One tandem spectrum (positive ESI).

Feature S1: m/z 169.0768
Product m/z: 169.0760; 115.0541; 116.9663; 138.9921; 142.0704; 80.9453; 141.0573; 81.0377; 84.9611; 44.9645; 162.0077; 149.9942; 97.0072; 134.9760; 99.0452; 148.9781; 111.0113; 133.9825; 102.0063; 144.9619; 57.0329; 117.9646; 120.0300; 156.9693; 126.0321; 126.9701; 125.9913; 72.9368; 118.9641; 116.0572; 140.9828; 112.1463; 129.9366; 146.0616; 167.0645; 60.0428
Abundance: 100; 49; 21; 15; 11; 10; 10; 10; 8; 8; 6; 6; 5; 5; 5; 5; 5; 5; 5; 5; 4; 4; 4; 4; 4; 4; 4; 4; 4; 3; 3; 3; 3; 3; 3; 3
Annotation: Best ion formula, uncertain: C11H9N2+. A better scan would help confirm this. It comes off at 313 s.

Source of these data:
Sample origin: Dictyotales
Mass spectrometer: UHPLC-ESI-MS qTof
Study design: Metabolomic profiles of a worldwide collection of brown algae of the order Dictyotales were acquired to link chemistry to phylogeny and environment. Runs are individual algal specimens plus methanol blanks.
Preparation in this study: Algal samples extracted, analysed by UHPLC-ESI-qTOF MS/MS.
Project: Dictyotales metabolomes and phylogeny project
